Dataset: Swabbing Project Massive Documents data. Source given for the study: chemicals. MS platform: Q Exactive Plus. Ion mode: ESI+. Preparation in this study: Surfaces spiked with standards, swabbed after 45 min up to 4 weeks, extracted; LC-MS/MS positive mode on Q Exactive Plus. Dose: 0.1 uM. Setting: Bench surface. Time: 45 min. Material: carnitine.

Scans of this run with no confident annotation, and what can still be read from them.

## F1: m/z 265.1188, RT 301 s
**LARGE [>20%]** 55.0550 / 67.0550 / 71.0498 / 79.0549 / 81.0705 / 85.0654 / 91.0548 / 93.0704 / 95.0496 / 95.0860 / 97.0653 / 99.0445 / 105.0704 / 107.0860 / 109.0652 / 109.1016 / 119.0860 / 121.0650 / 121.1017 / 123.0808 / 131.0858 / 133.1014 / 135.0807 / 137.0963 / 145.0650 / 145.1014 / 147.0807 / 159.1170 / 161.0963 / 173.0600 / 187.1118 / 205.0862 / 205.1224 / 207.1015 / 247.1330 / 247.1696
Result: Likely Phenylacetylglutamine, NC(=O)CCC(NC(=O)Cc1ccccc1)C(=O)O (C13H16N2O4, [M+H]+). Class: Carboxylic acids and derivatives. A better scan would help confirm this.
Possible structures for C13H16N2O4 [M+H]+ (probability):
- Phenylacetylglutamine, NC(=O)CCC(NC(=O)Cc1ccccc1)C(=O)O 75%
- other 25%
Peak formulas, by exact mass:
- 55.0550 C4H7+
- 67.0550 C5H7+
- 71.0498 C4H7O+
- 79.0549 C6H7+ from *c1ccccc1
- 81.0705 C6H9+
- 85.0654 C5H9O+
- 91.0548 C7H7+ benzyl/tropylium
- 93.0704 C7H9+ from *Cc1ccccc1
- 95.0496 C6H7O+
- 95.0860 C7H11+
- 97.0653 C6H9O+
- 99.0445 C5H7O2+
- 105.0704 C8H9+
- 107.0860 C8H11+
- 109.0652 C7H9O+
- 109.1016 C8H13+
- 119.0860 C9H11+
- 121.0650 C8H9O+ from *C(=O)Cc1ccccc1
- 121.1017 C9H13+
- 123.0808 C8H11O+
- 131.0858 C10H11+
- 133.1014 C10H13+
- 137.0963 C9H13O+
- 145.0650 C10H9O+
- 145.1014 C11H13+
- 147.0807 C10H11O+
- 159.1170 C12H15+
- 161.0963 C11H13O+
- 173.0600 C11H9O2+
- 205.0862 C12H13O3+
- 207.1015 C12H15O3+

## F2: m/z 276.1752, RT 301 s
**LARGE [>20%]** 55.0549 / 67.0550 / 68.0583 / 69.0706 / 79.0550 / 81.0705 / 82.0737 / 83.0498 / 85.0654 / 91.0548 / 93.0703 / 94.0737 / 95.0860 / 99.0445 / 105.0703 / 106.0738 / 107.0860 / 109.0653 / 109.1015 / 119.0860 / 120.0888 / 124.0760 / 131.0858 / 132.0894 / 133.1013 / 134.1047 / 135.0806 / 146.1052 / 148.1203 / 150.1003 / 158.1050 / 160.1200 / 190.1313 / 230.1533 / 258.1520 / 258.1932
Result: Ion formula probably C20H22N+. A better scan would help confirm this.

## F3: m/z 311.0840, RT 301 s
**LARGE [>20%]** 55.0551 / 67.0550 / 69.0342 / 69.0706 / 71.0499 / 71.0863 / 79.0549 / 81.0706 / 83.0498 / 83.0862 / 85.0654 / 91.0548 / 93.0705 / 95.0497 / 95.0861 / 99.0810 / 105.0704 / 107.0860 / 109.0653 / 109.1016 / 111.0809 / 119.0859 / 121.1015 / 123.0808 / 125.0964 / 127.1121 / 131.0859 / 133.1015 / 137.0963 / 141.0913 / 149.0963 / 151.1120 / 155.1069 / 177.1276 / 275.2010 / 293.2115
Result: Ion formula probably C12H15N4O4S+. A better scan would help confirm this.
Possible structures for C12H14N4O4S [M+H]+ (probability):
- Sulfadimethoxine, COc1cc(NS(=O)(=O)c2ccc(N)cc2)nc(OC)n1 24%
- Sulfadoxine, COc1ncnc(NS(=O)(=O)c2ccc(N)cc2)c1OC 5%
- other 71%
Peak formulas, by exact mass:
- 55.0551 C4H7+
- 67.0550 C5H7+
- 69.0342 C4H5O+
- 69.0706 C5H9+
- 71.0499 C4H7O+
- 71.0863 C5H11+
- 79.0549 C6H7+
- 81.0706 C6H9+
- 83.0498 C5H7O+
- 83.0862 C6H11+
- 85.0654 C5H9O+
- 91.0548 C7H7+
- 93.0705 C7H9+
- 95.0497 C6H7O+
- 95.0861 C7H11+
- 99.0810 C6H11O+
- 105.0704 C8H9+
- 107.0860 C8H11+
- 109.0653 C7H9O+
- 109.1016 C8H13+
- 111.0809 C7H11O+
- 119.0859 C9H11+
- 121.1015 C9H13+
- 123.0808 C8H11O+
- 125.0964 C8H13O+
- 131.0859 C10H11+
- 133.1015 C10H13+
- 137.0963 C9H13O+
- 141.0913 C8H13O2+
- 149.0963 C10H13O+
- 151.1120 C10H15O+
- 155.1069 C9H15O2+

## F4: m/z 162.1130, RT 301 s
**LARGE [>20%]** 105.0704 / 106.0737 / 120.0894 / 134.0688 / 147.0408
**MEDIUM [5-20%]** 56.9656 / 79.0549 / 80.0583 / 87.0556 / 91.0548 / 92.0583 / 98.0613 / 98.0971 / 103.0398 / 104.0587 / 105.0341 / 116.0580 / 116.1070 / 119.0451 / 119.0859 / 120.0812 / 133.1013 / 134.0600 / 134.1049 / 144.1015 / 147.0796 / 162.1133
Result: The ion is C7H16NO3+. A better scan would help confirm this. Much of the strong signal is not assigned to this ion.

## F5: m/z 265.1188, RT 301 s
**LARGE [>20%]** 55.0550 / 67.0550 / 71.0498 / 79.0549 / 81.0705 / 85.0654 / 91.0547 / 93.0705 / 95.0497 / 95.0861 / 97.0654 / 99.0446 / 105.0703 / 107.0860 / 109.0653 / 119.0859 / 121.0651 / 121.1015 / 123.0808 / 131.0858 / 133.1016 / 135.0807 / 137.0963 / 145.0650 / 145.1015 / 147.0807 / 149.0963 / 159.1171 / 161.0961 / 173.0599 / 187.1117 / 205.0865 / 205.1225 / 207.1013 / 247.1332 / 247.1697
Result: Likely Phenylacetylglutamine, NC(=O)CCC(NC(=O)Cc1ccccc1)C(=O)O (C13H16N2O4, [M+H]+). Class: Carboxylic acids and derivatives. A better scan would help confirm this.
Possible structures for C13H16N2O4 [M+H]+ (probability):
- Phenylacetylglutamine, NC(=O)CCC(NC(=O)Cc1ccccc1)C(=O)O 75%
- other 25%
Peak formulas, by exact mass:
- 55.0550 C4H7+
- 67.0550 C5H7+
- 71.0498 C4H7O+
- 79.0549 C6H7+ from *c1ccccc1
- 81.0705 C6H9+
- 85.0654 C5H9O+
- 91.0547 C7H7+ benzyl/tropylium
- 93.0705 C7H9+ from *Cc1ccccc1
- 95.0497 C6H7O+
- 95.0861 C7H11+
- 97.0654 C6H9O+
- 99.0446 C5H7O2+
- 105.0703 C8H9+
- 107.0860 C8H11+
- 109.0653 C7H9O+
- 119.0859 C9H11+
- 121.0651 C8H9O+ from *C(=O)Cc1ccccc1
- 121.1015 C9H13+
- 123.0808 C8H11O+
- 131.0858 C10H11+
- 133.1016 C10H13+
- 137.0963 C9H13O+
- 145.0650 C10H9O+
- 145.1015 C11H13+
- 147.0807 C10H11O+
- 149.0963 C10H13O+
- 159.1171 C12H15+
- 161.0961 C11H13O+
- 173.0599 C11H9O2+
- 205.0865 C12H13O3+
- 207.1013 C12H15O3+

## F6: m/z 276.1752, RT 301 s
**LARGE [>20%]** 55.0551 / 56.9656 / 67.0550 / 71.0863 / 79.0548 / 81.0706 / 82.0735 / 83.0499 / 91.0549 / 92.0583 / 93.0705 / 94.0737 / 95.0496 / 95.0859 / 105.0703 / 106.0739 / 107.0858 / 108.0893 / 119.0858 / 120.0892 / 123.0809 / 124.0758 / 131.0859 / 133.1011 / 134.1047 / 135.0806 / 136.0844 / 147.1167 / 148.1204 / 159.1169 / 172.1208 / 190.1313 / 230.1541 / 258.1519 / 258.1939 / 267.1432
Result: Ion formula probably C20H22N+. A better scan would help confirm this.

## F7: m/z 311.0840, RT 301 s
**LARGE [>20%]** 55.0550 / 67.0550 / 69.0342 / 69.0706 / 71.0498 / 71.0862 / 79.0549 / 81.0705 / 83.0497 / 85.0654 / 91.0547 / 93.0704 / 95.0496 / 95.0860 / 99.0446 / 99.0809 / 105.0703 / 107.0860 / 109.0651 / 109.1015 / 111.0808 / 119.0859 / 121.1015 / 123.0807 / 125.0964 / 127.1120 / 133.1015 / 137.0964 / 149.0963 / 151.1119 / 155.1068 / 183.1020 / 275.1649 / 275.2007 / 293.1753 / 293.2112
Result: Ion formula probably C12H15N4O4S+. A better scan would help confirm this.
Peak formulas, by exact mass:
- 55.0550 C4H7+
- 67.0550 C5H7+
- 69.0342 C4H5O+
- 69.0706 C5H9+
- 71.0498 C4H7O+
- 71.0862 C5H11+
- 79.0549 C6H7+
- 81.0705 C6H9+
- 83.0497 C5H7O+
- 85.0654 C5H9O+
- 91.0547 C7H7+
- 93.0704 C7H9+
- 95.0496 C6H7O+
- 95.0860 C7H11+
- 99.0446 C5H7O2+
- 99.0809 C6H11O+
- 105.0703 C8H9+
- 107.0860 C8H11+
- 109.0651 C7H9O+
- 109.1015 C8H13+
- 111.0808 C7H11O+
- 119.0859 C9H11+
- 121.1015 C9H13+
- 123.0807 C8H11O+
- 125.0964 C8H13O+
- 133.1015 C10H13+
- 137.0964 C9H13O+
- 149.0963 C10H13O+
- 151.1119 C10H15O+
- 155.1068 C9H15O2+
- 183.1020 C10H15O3+

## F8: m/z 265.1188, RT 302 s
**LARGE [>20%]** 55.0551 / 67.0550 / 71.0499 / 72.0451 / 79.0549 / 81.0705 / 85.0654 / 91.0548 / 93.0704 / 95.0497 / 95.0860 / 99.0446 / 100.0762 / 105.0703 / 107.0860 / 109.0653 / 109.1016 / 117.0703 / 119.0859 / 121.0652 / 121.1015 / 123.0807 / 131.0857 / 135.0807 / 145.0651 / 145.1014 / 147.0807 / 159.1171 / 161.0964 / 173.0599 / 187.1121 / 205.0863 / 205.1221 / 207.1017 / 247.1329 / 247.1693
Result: Likely Phenylacetylglutamine, NC(=O)CCC(NC(=O)Cc1ccccc1)C(=O)O (C13H16N2O4, [M+H]+). Class: Carboxylic acids and derivatives. A better scan would help confirm this.
Possible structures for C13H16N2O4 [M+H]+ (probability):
- Phenylacetylglutamine, NC(=O)CCC(NC(=O)Cc1ccccc1)C(=O)O 75%
- other 25%
Peak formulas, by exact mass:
- 55.0551 C4H7+
- 67.0550 C5H7+
- 71.0499 C4H7O+
- 72.0451 C3H6NO+
- 79.0549 C6H7+ from *c1ccccc1
- 81.0705 C6H9+
- 85.0654 C5H9O+
- 91.0548 C7H7+ benzyl/tropylium
- 93.0704 C7H9+ from *Cc1ccccc1
- 95.0497 C6H7O+
- 95.0860 C7H11+
- 99.0446 C5H7O2+
- 100.0762 C5H10NO+
- 105.0703 C8H9+
- 107.0860 C8H11+
- 109.0653 C7H9O+
- 109.1016 C8H13+
- 117.0703 C9H9+
- 119.0859 C9H11+
- 121.0652 C8H9O+ from *C(=O)Cc1ccccc1
- 121.1015 C9H13+
- 123.0807 C8H11O+
- 131.0857 C10H11+
- 145.0651 C10H9O+
- 145.1014 C11H13+
- 147.0807 C10H11O+
- 159.1171 C12H15+
- 161.0964 C11H13O+
- 173.0599 C11H9O2+
- 205.0863 C12H13O3+
- 207.1017 C12H15O3+

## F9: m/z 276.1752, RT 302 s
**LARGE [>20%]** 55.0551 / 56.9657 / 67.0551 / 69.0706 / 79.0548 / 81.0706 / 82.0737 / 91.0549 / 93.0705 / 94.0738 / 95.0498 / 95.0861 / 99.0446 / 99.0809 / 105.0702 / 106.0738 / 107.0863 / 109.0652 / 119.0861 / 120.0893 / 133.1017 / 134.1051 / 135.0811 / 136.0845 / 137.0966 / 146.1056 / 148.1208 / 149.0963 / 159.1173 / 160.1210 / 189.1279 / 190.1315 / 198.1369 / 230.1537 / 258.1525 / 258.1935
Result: Ion formula probably C20H22N+. A better scan would help confirm this.

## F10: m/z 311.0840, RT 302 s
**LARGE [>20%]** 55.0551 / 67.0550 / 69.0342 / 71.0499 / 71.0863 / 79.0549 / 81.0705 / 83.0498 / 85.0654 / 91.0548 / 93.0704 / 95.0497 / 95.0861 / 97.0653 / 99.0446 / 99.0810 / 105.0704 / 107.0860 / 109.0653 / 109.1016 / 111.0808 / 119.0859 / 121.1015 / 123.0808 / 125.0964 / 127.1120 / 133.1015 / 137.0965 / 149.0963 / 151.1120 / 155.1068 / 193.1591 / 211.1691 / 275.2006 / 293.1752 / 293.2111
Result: Ion formula probably C12H15N4O4S+. A better scan would help confirm this.
Peak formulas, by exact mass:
- 55.0551 C4H7+
- 67.0550 C5H7+
- 69.0342 C4H5O+
- 71.0499 C4H7O+
- 71.0863 C5H11+
- 79.0549 C6H7+
- 81.0705 C6H9+
- 83.0498 C5H7O+
- 85.0654 C5H9O+
- 91.0548 C7H7+
- 93.0704 C7H9+
- 95.0497 C6H7O+
- 95.0861 C7H11+
- 97.0653 C6H9O+
- 99.0446 C5H7O2+
- 99.0810 C6H11O+
- 105.0704 C8H9+
- 107.0860 C8H11+
- 109.0653 C7H9O+
- 109.1016 C8H13+
- 111.0808 C7H11O+
- 119.0859 C9H11+
- 121.1015 C9H13+
- 123.0808 C8H11O+
- 125.0964 C8H13O+
- 133.1015 C10H13+
- 137.0965 C9H13O+
- 149.0963 C10H13O+
- 151.1120 C10H15O+
- 155.1068 C9H15O2+

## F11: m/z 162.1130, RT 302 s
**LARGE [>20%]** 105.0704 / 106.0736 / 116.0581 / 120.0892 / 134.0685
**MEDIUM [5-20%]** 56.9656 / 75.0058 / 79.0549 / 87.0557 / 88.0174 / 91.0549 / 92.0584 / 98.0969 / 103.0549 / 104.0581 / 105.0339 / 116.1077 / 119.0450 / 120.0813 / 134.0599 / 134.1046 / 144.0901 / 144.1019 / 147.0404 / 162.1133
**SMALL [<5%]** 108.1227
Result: The ion is C7H16NO3+. A better scan would help confirm this. Much of the strong signal is not assigned to this ion.

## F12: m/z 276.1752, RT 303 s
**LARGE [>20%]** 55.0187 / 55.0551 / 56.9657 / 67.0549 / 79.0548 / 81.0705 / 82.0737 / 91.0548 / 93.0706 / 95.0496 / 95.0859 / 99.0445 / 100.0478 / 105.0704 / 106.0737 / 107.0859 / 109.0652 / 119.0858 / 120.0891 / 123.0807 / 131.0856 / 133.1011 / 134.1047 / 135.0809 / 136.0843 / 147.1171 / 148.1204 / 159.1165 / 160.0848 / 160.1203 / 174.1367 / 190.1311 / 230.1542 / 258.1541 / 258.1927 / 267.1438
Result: Ion formula probably C20H22N+. A better scan would help confirm this.

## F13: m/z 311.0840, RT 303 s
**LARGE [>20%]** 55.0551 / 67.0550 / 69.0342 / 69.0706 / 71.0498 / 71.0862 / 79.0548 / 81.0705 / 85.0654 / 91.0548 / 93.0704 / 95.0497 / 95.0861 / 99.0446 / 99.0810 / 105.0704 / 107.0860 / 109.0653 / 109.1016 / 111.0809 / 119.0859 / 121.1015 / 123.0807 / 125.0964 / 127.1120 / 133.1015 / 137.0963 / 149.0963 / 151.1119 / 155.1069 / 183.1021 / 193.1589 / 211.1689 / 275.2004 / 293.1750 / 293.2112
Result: Ion formula probably C12H15N4O4S+. A better scan would help confirm this.
Peak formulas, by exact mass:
- 55.0551 C4H7+
- 67.0550 C5H7+
- 69.0342 C4H5O+
- 69.0706 C5H9+
- 71.0498 C4H7O+
- 71.0862 C5H11+
- 79.0548 C6H7+
- 81.0705 C6H9+
- 85.0654 C5H9O+
- 91.0548 C7H7+
- 93.0704 C7H9+
- 95.0497 C6H7O+
- 95.0861 C7H11+
- 99.0446 C5H7O2+
- 99.0810 C6H11O+
- 105.0704 C8H9+
- 107.0860 C8H11+
- 109.0653 C7H9O+
- 109.1016 C8H13+
- 111.0809 C7H11O+
- 119.0859 C9H11+
- 121.1015 C9H13+
- 123.0807 C8H11O+
- 125.0964 C8H13O+
- 133.1015 C10H13+
- 137.0963 C9H13O+
- 149.0963 C10H13O+
- 151.1119 C10H15O+
- 155.1069 C9H15O2+
- 183.1021 C10H15O3+

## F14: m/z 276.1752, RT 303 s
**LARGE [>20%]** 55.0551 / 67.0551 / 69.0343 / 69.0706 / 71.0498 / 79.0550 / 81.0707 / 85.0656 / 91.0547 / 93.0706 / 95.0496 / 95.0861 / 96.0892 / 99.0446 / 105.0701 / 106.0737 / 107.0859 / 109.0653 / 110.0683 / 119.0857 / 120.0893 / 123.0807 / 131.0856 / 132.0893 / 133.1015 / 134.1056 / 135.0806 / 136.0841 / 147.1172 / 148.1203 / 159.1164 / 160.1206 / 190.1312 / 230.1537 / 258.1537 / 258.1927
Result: Ion formula probably C20H22N+. A better scan would help confirm this.

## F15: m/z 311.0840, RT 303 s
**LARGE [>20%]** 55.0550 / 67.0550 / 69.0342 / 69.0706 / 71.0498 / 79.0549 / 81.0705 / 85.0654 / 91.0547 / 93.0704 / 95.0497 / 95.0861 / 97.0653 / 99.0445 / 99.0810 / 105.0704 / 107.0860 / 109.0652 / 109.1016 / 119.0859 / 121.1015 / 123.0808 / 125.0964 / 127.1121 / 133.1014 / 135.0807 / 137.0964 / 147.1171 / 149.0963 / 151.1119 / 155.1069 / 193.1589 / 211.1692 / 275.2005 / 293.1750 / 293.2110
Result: Ion formula probably C12H15N4O4S+. A better scan would help confirm this.
Peak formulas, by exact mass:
- 55.0550 C4H7+
- 67.0550 C5H7+
- 69.0342 C4H5O+
- 69.0706 C5H9+
- 71.0498 C4H7O+
- 79.0549 C6H7+
- 81.0705 C6H9+
- 85.0654 C5H9O+
- 91.0547 C7H7+
- 93.0704 C7H9+
- 95.0497 C6H7O+
- 95.0861 C7H11+
- 97.0653 C6H9O+
- 99.0445 C5H7O2+
- 99.0810 C6H11O+
- 105.0704 C8H9+
- 107.0860 C8H11+
- 109.0652 C7H9O+
- 109.1016 C8H13+
- 119.0859 C9H11+
- 121.1015 C9H13+
- 123.0808 C8H11O+
- 125.0964 C8H13O+
- 133.1014 C10H13+
- 137.0964 C9H13O+
- 149.0963 C10H13O+
- 151.1119 C10H15O+
- 155.1069 C9H15O2+

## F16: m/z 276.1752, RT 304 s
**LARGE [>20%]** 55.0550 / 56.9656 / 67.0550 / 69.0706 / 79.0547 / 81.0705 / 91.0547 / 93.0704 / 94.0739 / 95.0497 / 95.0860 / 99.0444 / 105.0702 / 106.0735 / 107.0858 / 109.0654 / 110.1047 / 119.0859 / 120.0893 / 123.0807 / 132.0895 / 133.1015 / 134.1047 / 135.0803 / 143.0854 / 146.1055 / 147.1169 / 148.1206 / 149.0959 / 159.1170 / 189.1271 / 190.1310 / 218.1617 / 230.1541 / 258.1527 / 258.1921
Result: Ion formula probably C20H22N+. A better scan would help confirm this.
